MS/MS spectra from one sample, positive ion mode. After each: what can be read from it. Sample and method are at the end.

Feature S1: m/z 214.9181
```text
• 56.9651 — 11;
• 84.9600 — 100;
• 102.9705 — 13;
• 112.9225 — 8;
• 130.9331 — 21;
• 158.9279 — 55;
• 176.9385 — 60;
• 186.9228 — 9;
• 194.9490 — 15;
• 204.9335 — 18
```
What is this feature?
Likely inorganic or metal-containing ion. Retention time: 78 s.

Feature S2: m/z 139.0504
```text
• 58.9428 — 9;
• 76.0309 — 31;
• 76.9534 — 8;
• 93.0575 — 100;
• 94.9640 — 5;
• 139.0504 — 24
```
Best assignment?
Ion C6H7N2O2+, likely [M+H]+ of C6H6N2O2; structure open. Retention time: 112 s.

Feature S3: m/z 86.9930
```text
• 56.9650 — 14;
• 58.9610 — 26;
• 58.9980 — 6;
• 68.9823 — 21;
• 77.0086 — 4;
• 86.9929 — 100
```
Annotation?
Likely inorganic or metal-containing ion. Retention time: 77 s.

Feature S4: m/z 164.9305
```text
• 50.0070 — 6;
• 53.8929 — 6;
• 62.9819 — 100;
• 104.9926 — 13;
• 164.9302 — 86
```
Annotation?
Likely inorganic or metal-containing ion. Retention time: 92 s.

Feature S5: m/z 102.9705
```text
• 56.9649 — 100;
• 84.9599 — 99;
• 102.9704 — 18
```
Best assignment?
Likely inorganic or metal-containing ion. A better scan would help confirm this. Retention time: 79 s.

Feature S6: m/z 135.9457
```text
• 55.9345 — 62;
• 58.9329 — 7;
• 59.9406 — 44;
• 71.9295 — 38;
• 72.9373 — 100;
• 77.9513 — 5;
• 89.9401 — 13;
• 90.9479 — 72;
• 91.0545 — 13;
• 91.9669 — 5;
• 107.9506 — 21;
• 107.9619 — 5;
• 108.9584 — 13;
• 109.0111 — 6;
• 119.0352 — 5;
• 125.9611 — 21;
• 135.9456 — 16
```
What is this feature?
Likely inorganic or metal-containing ion. Retention time: 113 s.

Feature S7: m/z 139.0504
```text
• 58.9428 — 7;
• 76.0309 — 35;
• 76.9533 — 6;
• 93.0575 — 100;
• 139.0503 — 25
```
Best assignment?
Ion C6H7N2O2+, likely [M+H]+ of C6H6N2O2; structure open. Retention time: 107 s.

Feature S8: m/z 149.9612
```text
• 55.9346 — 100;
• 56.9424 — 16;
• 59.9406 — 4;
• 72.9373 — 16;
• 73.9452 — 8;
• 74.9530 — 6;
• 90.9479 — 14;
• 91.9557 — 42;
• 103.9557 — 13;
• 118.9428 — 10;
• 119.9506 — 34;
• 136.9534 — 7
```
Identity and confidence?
Likely inorganic or metal-containing ion. Retention time: 106 s.

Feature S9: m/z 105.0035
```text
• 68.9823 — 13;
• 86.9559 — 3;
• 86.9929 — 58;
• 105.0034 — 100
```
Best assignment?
Likely magnesium adduct ion: MgCH5O4+. Retention time: 79 s.

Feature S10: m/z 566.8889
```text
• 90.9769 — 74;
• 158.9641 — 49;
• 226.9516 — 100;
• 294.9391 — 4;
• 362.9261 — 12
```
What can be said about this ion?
Likely inorganic or metal-containing ion. Retention time: 81 s.

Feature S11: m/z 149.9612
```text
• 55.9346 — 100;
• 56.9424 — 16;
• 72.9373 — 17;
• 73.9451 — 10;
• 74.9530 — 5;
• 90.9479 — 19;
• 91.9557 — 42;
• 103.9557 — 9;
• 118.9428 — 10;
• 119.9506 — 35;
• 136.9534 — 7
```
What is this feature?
Likely inorganic or metal-containing ion. Retention time: 112 s.

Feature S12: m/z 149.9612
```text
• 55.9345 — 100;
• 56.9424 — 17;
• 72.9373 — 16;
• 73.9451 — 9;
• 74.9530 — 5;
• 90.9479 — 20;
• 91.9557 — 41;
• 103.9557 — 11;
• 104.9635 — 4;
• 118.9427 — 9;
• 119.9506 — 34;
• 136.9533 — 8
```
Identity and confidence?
Likely inorganic or metal-containing ion. Retention time: 115 s.

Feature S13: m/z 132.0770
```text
• 55.9345 — 17;
• 58.0653 — 26 C3H8N+ (CH2N2O2 lost);
• 86.0966 — 5;
• 87.0554 — 7 C3H7N2O+ (CH3NO lost);
• 90.0551 — 100 C3H8NO2+ (CH2N2 lost);
• 132.0769 — 43 precursor
```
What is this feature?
[M+H]+ of C4H9N3O2, probably Creatine, CN(CC(=O)O)C(=N)N. Class: Carboxylic acids and derivatives. Retention time: 101 s.
Candidates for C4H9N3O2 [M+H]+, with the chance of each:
Creatine, CN(CC(=O)O)C(=N)N: 75%
not listed: 25%

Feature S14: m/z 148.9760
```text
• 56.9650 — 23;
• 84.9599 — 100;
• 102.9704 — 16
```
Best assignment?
Likely inorganic or metal-containing ion. Retention time: 79 s.

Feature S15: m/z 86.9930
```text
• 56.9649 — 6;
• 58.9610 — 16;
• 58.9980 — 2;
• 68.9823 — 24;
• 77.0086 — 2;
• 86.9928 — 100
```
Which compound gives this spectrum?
Likely inorganic or metal-containing ion. Retention time: 80 s.

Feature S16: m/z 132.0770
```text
• 58.0653 — 10 C3H8N+ (CH2N2O2 lost);
• 59.0731 — 6;
• 87.0555 — 6 C3H7N2O+ (CH3NO lost);
• 90.0551 — 100 C3H8NO2+ (CH2N2 lost);
• 132.0769 — 41 precursor
```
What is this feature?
[M+H]+ of C4H9N3O2, probably Creatine, CN(CC(=O)O)C(=N)N. Class: Carboxylic acids and derivatives. Retention time: 98 s.
Candidates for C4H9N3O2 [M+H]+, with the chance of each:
Creatine, CN(CC(=O)O)C(=N)N: 85%
not listed: 15%

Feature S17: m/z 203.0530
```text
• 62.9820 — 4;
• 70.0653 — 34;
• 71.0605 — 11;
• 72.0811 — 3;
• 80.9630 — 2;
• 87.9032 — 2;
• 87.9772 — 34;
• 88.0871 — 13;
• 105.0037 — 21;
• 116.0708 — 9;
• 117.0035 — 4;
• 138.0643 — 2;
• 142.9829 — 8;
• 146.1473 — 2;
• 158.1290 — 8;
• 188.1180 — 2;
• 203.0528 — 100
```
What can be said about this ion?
No formula scored well. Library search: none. Retention time: 93 s.

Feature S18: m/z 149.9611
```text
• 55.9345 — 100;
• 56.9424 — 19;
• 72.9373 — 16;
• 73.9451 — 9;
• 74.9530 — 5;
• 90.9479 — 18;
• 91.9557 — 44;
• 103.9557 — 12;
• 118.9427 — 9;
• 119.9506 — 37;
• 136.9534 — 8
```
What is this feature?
Likely inorganic or metal-containing ion. Retention time: 109 s.

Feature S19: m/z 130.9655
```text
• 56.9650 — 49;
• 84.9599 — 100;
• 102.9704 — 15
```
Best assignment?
Likely inorganic or metal-containing ion. Retention time: 78 s.

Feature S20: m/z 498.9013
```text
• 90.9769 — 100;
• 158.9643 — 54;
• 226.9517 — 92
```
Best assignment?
Likely salt cluster ion: C7H3O10F6Na6+. Retention time: 84 s.

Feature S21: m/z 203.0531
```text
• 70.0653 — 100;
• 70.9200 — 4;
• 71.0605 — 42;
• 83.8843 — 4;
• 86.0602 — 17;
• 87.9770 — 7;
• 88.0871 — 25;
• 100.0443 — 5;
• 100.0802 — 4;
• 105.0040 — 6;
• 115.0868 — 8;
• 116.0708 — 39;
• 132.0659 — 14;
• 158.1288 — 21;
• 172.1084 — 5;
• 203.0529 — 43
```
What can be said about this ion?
No formula scored well. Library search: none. Retention time: 99 s.

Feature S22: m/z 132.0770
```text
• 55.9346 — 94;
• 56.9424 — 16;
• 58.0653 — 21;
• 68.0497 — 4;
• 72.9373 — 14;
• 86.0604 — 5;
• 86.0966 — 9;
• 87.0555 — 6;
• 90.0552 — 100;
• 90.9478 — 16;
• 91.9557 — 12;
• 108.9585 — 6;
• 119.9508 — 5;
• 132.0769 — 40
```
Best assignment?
Composition C4H10N3O2+; not identified further. A better scan would help confirm this. Retention time: 104 s.

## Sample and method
Organism: Mus musculus
Mass spectrometer: Orbitrap ID-X
Preparation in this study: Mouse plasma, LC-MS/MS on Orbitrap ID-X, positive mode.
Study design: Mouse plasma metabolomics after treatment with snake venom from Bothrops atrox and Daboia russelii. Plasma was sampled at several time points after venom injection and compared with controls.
This injection: method: positive mode, Orbitrap ID-X; treatment: Daboia russelii venom; time: 6 h; material: plasma
Title: Snake Metabolomics bothrops Daboia
Accession: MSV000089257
